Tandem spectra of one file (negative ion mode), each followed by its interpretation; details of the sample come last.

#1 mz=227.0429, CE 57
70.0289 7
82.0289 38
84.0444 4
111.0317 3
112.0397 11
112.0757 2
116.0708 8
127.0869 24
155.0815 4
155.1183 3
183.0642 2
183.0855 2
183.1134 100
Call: Ion formula probably C7H7N4O5-. Another ion of the same compound would help confirm this. The spectrum may be mixed. RT = 1.9 min

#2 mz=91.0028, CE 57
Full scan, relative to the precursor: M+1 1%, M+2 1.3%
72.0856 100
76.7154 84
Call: Reads as inorganic or metal-containing ion. This scan alone may not settle the call. Confidence 0.76. RT = 1.9 min

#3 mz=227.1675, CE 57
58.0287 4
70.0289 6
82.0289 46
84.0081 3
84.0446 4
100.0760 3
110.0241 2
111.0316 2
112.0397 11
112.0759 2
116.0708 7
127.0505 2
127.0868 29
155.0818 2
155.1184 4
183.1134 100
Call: No annotation. The spectrum may be mixed. RT = 1.9 min

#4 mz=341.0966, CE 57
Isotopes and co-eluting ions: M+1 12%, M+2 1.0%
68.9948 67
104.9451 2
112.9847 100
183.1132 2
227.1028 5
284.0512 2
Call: [M+CF3COO]- of C10H16N2O4; a weak lead is Pyroglutamylvaline, CC(C)C(NC(=O)C1CCC(=O)N1)C(=O)O or something close to it. Likely class: Carboxylic acids and derivatives. Another ion of the same compound would help confirm this. Confidence 0.57. RT = 1.9 min.
Peak formulas, by exact mass: 112.9847 C2F3O2-; 68.9948 CF3-

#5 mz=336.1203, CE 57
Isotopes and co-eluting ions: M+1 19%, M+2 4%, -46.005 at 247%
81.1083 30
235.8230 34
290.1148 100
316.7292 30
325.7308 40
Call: Ion formula probably C15H18N3O6-. This scan alone may not settle the call. Much of the strong signal is not assigned to this ion. RT = 1.9 min

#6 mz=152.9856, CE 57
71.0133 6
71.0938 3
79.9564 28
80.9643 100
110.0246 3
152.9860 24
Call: [M-H]- of C3H6O5S; best candidate, uncertain: 3-Sulfopropanoic acid, O=C(O)CCS(=O)(=O)O. Likely class: Organic sulfonic acids and derivatives. Confidence 0.58. RT = 1.9 min.
Structure candidates for C3H6O5S [M-H]-, most likely first: 3-Sulfopropanoic acid, O=C(O)CCS(=O)(=O)O: 0.58; 3-hydroxy-2-oxopropane-1-sulfonic acid, O=C(CO)CS(=O)(=O)O: 0.05; something else: 0.37
Peak formulas, by exact mass: 152.9860 precursor; 80.9643 HO3S- loss of C3H4O2; 71.0133 C3H3O2- loss of H2O3S

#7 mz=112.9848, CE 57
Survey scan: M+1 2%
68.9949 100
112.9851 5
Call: [M-H]- of C2HF3O2, probably Trifluoroacetic acid, O=C(O)C(F)(F)F. Likely class: Carboxylic acids and derivatives. This scan alone may not settle the call. Confidence 0.77. RT = 1.9 min.
Structure candidates for C2HF3O2 [M-H]-, most likely first: Trifluoroacetic acid, O=C(O)C(F)(F)F: 0.77; something else: 0.23
Peak formulas, by exact mass: 112.9851 precursor; 68.9949 CF3- loss of CO2

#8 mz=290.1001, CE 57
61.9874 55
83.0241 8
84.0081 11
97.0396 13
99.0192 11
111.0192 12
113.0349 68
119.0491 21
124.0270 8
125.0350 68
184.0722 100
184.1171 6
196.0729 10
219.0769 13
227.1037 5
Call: Tentative formulas, best first: C10H16N3O7-, score 0.22. The spectrum may be mixed. RT = 1.9 min

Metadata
Mass spectrometer: Thermo Q Exactive HF hybrid Orbitrap
Material: bacterial growth medium
Medium: Brain Heart Infusion
Dose: 20 µM
Treatment: Scopolaminehydrobromide
Run type: medium control
Sample metadata: sample source: bacterial growth media
Title: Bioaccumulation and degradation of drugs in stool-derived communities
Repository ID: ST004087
